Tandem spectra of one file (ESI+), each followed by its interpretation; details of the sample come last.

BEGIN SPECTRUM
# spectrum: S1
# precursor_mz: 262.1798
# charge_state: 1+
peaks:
70.065; 10 "C4H8N+"
81.070; 5 "C6H9+"
95.086; 5 "C7H11+"
124.039; 11 "C6H6NO2+"
138.055; 4 "C7H8NO2+"
139.073; 5
147.117; 4 "C11H15+"
221.079; 4
245.226; 4
262.180; 100 "C16H24NO2+ precursor"
END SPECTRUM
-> Tentative composition C16H24NO2+. This scan alone may not settle the call. RT 70 s.

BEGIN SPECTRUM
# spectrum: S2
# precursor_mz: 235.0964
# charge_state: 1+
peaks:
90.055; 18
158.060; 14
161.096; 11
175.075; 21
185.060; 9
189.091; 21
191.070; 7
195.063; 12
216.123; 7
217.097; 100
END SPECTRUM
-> Ion formula C13H15O4+; adduct and structure open. This scan alone may not settle the call. Much of the strong signal is not assigned to this ion. RT 60 s.

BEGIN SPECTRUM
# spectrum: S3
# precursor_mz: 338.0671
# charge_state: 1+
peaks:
146.060; 6 "C9H8NO+"
158.060; 9 "C10H8NO+"
176.071; 8 "C10H10NO2+"
206.037; 6 "C11H9ClNO+"
219.032; 6 "C11H8ClN2O+"
255.009; 9 "C11H9Cl2N2O+ loss of CH9NO3"
273.019; 100 "C11H11Cl2N2O2+ loss of CH7NO2"
274.023; 7
285.019; 70 "C12H11Cl2N2O2+ loss of 2 H2O + NH3"
303.030; 23 "C12H13Cl2N2O3+ loss of H2O + NH3"
END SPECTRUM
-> Ion C12H18Cl2N3O4+, likely [M+NH4]+ of C12H14Cl2N2O4; structure open. Class: Benzene and substituted derivatives. RT 65 s.
Candidates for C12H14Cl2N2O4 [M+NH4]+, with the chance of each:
- NC(=O)c1ccc(C(O)C(CO)NC(=O)C(Cl)Cl)cc1 0.18
- O=CNc1ccc(C(O)C(CO)NC(=O)C(Cl)Cl)cc1 (in silico) 0.12
- other 0.70

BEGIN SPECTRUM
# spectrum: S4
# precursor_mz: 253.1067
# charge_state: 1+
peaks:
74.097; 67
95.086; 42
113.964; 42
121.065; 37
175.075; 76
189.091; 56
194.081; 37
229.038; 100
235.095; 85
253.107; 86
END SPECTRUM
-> Neutral losses: H2O to 235.095, CH2O2 + H2O to 189.091, C5H8O4 to 121.065. Fragments with one fitting formula: 121.065 C8H9O+, 95.086 C7H11+, 74.097 C4H12N+. RT 65 s.

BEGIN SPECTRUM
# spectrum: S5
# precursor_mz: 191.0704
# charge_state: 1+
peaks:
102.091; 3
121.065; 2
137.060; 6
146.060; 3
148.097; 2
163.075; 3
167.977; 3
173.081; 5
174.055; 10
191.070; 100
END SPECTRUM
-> Tentative composition C11H11O3+. RT 52 s.

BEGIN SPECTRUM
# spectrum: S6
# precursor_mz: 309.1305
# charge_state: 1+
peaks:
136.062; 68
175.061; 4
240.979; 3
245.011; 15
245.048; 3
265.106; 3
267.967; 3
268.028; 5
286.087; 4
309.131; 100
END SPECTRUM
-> Tentative composition C14H22NaO6+. This ion alone may not settle the call. RT 52 s.

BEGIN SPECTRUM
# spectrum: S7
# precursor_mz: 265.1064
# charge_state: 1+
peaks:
69.070; 24 "C5H9+"
81.070; 27 "C6H9+"
83.086; 21 "C6H11+"
95.086; 33 "C7H11+"
99.044; 35 "C5H7O2+"
139.039; 27 "C7H7O3+"
168.078; 93 "C9H12O3+•"
203.107; 23 "C13H15O2+ loss of CH2O3"
243.016; 25
265.108; 100 "C14H17O5+ precursor"
END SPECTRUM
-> Ion C14H17O5+, likely [M+H]+ of C14H16O5; structure open. RT 61 s.
Candidates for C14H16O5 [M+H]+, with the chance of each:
- COc1cc(C(C)C2OC(=O)C=C2C)oc(=O)c1C 0.18
- other 0.82

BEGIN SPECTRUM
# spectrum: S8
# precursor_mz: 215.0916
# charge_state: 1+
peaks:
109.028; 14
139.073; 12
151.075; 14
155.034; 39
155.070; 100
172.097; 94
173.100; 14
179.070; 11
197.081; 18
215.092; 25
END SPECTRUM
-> Neutral losses: H2O to 197.081, 2 H2O to 179.070, C2H4O2 to 155.070, CH2O2 + H2O to 151.075. Fragments with one fitting formula: 155.070 C8H11O3+, 155.034 C7H7O4+, 109.028 C6H5O2+. RT 62 s.

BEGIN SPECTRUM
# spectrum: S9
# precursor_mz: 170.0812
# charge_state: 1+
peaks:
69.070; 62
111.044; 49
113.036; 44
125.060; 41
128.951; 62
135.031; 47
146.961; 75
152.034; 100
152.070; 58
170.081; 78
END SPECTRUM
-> Ion formula C8H12NO3+; adduct and structure open. RT 68 s.

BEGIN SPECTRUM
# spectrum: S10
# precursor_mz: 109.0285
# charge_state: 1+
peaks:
53.039; 19 "C4H5+ loss of C2O2"
67.054; 13
79.054; 4
81.034; 40 "C5H5O+ loss of CO"
81.070; 9
82.065; 3
86.006; 2
87.004; 24
96.009; 3
109.029; 100 "C6H5O2+ precursor"
END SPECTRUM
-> Tentatively 5-Hydroxymethyl-2-furancarboxaldehyde, O=Cc1ccc(CO)o1 or a related isomer (C6H6O3, [M+H-H2O]+). RT 52 s.
Candidates, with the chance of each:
- 5-Hydroxymethyl-2-furancarboxaldehyde, O=Cc1ccc(CO)o1 as [M+H-H2O]+ 0.27
- 1,4-benzoquinone, O=C1C=CC(=O)C=C1 as [M+H]+ 0.04
- other 0.69

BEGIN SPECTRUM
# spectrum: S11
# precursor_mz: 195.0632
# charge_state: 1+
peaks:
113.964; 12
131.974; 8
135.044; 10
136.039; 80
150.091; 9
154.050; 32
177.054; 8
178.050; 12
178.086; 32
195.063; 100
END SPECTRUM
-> Tentative composition C8H12NaO4+. This ion alone may not settle the call. Much of the strong signal is not assigned to this ion. RT 58 s.

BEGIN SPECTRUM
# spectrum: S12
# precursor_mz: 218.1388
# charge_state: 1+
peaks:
72.081; 72 "C4H10N+"
126.091; 94 "C7H12NO+ loss of C3H8O3"
137.060; 57 "C8H9O2+ loss of C2H11NO2"
154.086; 75 "C8H12NO2+ loss of C2H8O2"
158.118; 48 "C8H16NO2+ loss of C2H4O2"
172.097; 75 "C8H14NO3+ loss of C2H6O"
176.972; 55
177.054; 100
191.070; 49
201.054; 60
END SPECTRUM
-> Ion formula C10H20NO4+; adduct and structure open. RT 67 s.

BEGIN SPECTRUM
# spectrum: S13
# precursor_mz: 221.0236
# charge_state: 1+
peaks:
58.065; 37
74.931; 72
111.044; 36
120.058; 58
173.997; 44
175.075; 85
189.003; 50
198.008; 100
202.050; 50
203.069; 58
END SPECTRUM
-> Probably not a sample metabolite as such: calcium adduct ion, CaC5H12N3O2Cl+. RT 60 s.

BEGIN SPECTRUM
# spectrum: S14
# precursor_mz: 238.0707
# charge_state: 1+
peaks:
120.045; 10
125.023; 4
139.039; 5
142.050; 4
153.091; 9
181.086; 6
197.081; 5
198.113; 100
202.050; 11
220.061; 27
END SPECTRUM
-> Ion formula C11H12NO5+; adduct and structure open. Much of the strong signal is not assigned to this ion. RT 61 s.

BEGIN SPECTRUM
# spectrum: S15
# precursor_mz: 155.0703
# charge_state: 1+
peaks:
81.034; 38 "C5H5O+ loss of C3H6O2"
81.070; 46 "C6H9+ loss of C2H2O3"
109.028; 88 "C6H5O2+ loss of C2H6O"
109.065; 47 "C7H9O+ loss of CH2O2"
111.044; 46 "C6H7O2+ loss of C2H4O"
113.964; 61
136.039; 100
137.023; 37
137.060; 40 "C8H9O2+ loss of H2O"
155.070; 41 "C8H11O3+ precursor"
END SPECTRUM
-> Tentative composition C8H11O3+. RT 66 s.

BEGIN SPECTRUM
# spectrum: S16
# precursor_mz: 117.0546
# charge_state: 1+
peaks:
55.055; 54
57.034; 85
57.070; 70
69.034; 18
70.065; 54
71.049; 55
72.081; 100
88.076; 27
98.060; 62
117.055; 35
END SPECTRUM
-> Neutral losses: CH2O2 to 71.049, C2H4O2 to 57.034. Fragments with one fitting formula: 71.049 C4H7O+, 69.034 C4H5O+, 57.070 C4H9+, 57.034 C3H5O+, 55.055 C4H7+. RT 60 s.

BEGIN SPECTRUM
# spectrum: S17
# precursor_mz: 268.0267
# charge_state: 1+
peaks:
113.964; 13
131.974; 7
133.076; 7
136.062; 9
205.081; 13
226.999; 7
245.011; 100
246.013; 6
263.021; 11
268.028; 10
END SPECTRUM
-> Probably not a sample metabolite as such: iron adduct ion, FeC10H14NO4+. RT 70 s.

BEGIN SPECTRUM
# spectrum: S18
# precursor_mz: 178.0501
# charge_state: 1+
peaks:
58.065; 4
91.054; 3 "C7H7+ loss of C2HNO3"
119.049; 9 "C8H7O+ loss of CHNO2"
132.044; 2 "C8H6NO+ loss of CH2O2"
133.065; 3
136.039; 20 "C7H6NO2+ loss of C2H2O"
150.091; 3
160.039; 7 "C9H6NO2+ loss of H2O"
161.060; 2
178.050; 100 "C9H8NO3+ precursor"
END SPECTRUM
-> Ion C9H8NO3+, likely [M+H]+ of C9H7NO3; structure open. RT 70 s.
Candidates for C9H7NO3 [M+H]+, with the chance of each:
- 4,6-dihydroxy-1H-quinolin-2-one, O=c1cc(O)c2cc(O)ccc2[nH]1 0.12
- other 0.88

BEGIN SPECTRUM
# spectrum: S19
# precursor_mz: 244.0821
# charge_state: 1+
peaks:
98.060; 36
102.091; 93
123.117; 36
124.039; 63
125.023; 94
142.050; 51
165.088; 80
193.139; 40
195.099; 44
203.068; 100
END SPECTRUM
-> Tentative composition C10H14NO6+. RT 65 s.

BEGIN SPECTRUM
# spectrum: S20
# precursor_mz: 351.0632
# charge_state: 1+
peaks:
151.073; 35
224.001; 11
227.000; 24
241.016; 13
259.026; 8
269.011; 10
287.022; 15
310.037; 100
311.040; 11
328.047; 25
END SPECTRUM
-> Probably not a sample metabolite as such: iron adduct ion, FeC14H19N2O5+. RT 60 s.

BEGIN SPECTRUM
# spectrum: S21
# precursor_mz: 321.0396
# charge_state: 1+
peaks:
139.073; 16
151.073; 30
158.060; 18 "C10H8NO+"
183.099; 18
226.039; 18
255.991; 27
257.081; 20
270.029; 15
273.020; 100 "C11H11Cl2N2O2+ loss of CH4O2"
285.019; 66 "C12H11Cl2N2O2+ loss of 2 H2O"
END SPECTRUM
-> Tentatively NC(=O)c1ccc(C(O)C(CO)NC(=O)C(Cl)Cl)cc1 or a related isomer (C12H14Cl2N2O4, [M+H]+). RT 63 s.
Candidates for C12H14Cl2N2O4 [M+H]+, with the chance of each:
- NC(=O)c1ccc(C(O)C(CO)NC(=O)C(Cl)Cl)cc1 0.41
- other 0.59

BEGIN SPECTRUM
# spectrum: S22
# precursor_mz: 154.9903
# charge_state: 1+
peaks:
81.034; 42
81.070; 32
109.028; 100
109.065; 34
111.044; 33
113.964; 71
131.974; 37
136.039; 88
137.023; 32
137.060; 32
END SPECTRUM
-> Probably not a sample metabolite as such: iron adduct ion, FeC4H7N2O+. RT 61 s.

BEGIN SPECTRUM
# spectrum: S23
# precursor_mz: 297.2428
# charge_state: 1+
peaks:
67.054; 35 "C5H7+"
71.086; 60 "C5H11+"
81.070; 61 "C6H9+"
95.086; 63 "C7H11+"
99.081; 44 "C6H11O+"
109.101; 38 "C8H13+"
136.062; 82
144.045; 100
154.061; 58
279.232; 82 "C18H31O2+ loss of H2O"
END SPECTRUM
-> Ion formula C18H33O3+; adduct and structure open. RT 57 s.

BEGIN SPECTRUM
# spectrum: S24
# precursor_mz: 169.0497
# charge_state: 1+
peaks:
67.054; 5 "C5H7+"
81.034; 12 "C5H5O+ loss of C3H4O3"
83.049; 5 "C5H7O+ loss of C3H2O3"
95.049; 19 "C6H7O+ loss of C2H2O3"
109.028; 10 "C6H5O2+ loss of C2H4O2"
123.044; 10 "C7H7O2+ loss of CH2O2"
127.039; 12 "C6H7O3+ loss of C2H2O"
151.039; 100 "C8H7O3+ loss of H2O"
152.034; 57
169.050; 8 "C8H9O4+ precursor"
END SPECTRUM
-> Ion C8H9O4+, likely [M+H]+ of C8H8O4; structure open. RT 54 s.
Candidates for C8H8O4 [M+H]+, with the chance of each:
- Norcantharidin, O=C1OC(=O)C2C3CCC(O3)C12 0.22
- 5,7,9-trioxatricyclo[6.3.0.02,6]undec-10-en-4-one, O=C1CC2C(O1)OC1OC=CC12 0.04
- other 0.74

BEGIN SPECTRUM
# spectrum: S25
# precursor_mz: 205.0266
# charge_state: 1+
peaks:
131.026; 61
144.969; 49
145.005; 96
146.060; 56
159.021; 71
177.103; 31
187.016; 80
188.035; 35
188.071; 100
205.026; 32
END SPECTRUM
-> Probably not a sample metabolite as such: calcium adduct ion, CaC6H10N2O2Na+. RT 62 s.

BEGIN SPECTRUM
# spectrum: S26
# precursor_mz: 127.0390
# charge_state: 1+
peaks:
79.054; 2
81.034; 12 "C5H5O+ loss of CH2O2"
81.070; 15
82.065; 3
85.028; 5 "C4H5O2+ loss of C2H2O"
85.051; 2
85.065; 5
109.029; 12 "C6H5O2+ loss of H2O"
109.065; 4
127.039; 100 "C6H7O3+ precursor"
END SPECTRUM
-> Ion formula C6H7O3+; adduct and structure open. RT 67 s.

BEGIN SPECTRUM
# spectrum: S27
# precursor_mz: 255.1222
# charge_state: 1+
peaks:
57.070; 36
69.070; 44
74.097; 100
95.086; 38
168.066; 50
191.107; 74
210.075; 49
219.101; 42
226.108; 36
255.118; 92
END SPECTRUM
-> Neutral losses: 2 H2O to 219.101, CH2O2 + H2O to 191.107. Fragments with one fitting formula: 95.086 C7H11+, 74.097 C4H12N+, 69.070 C5H9+, 57.070 C4H9+. RT 61 s.

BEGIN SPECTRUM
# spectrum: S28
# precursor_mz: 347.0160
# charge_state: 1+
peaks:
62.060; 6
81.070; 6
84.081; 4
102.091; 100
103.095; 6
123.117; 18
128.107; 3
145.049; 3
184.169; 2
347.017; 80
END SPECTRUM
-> Tentative formulas, best first: C13H17BrClN2O2+, score 0.09. Fragments with one fitting formula: 123.117 C9H15+, 102.091 C5H12NO+, 81.070 C6H9+, 62.060 C2H8NO+. RT 64 s.

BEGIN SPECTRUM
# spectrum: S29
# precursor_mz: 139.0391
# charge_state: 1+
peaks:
83.049; 11 "C5H7O+ loss of C2O2"
93.070; 19
95.049; 100 "C6H7O+ loss of CO2"
97.065; 19
111.044; 82 "C6H7O2+ loss of CO"
112.040; 22
116.966; 16
120.045; 13
121.028; 44 "C7H5O2+ loss of H2O"
139.039; 64 "C7H7O3+ precursor"
END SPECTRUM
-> Ion formula C7H7O3+; adduct and structure open. This scan alone may not settle the call. RT 67 s.

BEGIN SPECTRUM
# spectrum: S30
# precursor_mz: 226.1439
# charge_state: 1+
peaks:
110.060; 6 "C6H8NO+"
163.051; 5
163.074; 12
165.089; 13
180.065; 9
181.086; 100 "C10H13O3+ loss of C2H7N"
182.090; 6
184.097; 5 "C9H14NO3+ loss of C3H6"
195.099; 6
209.094; 6
END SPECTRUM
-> Tentative composition C12H20NO3+. RT 64 s.

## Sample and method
Sample origin: Alternaria
Instrument: Q Exactive
Study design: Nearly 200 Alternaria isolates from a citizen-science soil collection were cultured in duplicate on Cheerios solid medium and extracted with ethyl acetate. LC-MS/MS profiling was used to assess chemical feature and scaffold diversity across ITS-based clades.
Material: fungal culture extract
Extract: ethyl acetate
Method: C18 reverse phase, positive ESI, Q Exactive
Time: 3 weeks
Data set: Chemical and Genetic Fungal Diversity
